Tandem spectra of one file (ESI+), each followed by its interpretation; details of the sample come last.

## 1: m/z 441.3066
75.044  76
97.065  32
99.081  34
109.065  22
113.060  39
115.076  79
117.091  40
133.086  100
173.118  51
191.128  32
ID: By mass alone: 173.118 C9H17O3+, 133.086 C6H13O3+, 117.091 C6H13O2+, 115.076 C6H11O2+, 113.060 C6H9O2+, 99.081 C6H11O+, 97.065 C6H9O+, 75.044 C3H7O2+. RT = 5.9 min

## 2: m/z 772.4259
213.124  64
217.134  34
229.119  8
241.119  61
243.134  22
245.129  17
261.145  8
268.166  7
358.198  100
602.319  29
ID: No annotation. RT = 5.6 min

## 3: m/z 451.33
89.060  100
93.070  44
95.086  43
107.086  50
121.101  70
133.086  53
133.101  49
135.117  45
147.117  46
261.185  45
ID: By mass alone: 147.117 C11H15+, 135.117 C10H15+, 133.101 C10H13+, 133.086 C6H13O3+, 121.101 C9H13+, 107.086 C8H11+, 93.070 C7H9+, 89.060 C4H9O2+. RT = 5.4 min

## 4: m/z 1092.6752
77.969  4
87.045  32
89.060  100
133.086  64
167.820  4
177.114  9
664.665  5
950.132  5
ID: By mass alone: 133.086 C6H13O3+, 89.060 C4H9O2+, 87.045 C4H7O2+. RT = 5.7 min

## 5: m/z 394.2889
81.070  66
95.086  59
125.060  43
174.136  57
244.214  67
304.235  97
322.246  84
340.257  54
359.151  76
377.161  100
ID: By mass alone: 125.060 C7H9O2+, 95.086 C7H11+, 81.070 C6H9+. RT = 5.4 min

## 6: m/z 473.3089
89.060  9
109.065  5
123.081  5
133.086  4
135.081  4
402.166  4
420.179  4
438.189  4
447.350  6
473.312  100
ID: By mass alone: 133.086 C6H13O3+, 109.065 C7H9O+, 89.060 C4H9O2+. RT = 5.4 min

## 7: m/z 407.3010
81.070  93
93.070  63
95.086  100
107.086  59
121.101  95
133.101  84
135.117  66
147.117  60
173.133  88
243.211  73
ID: By mass alone: 173.133 C13H17+, 147.117 C11H15+, 135.117 C10H15+, 133.101 C10H13+, 121.101 C9H13+, 95.086 C7H11+, 93.070 C7H9+, 81.070 C6H9+. RT = 5.5 min

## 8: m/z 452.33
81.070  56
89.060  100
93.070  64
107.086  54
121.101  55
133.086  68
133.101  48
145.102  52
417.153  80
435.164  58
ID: By mass alone: 145.102 C11H13+, 133.101 C10H13+, 133.086 C6H13O3+, 121.101 C9H13+, 107.086 C8H11+, 93.070 C7H9+, 89.060 C4H9O2+, 81.070 C6H9+. RT = 5.4 min

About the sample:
Source given for the study: environmental samples
Instrument: Q Exactive
Setting: coral reef, Moorea
Extract: solid-phase extraction (PPL)
Material: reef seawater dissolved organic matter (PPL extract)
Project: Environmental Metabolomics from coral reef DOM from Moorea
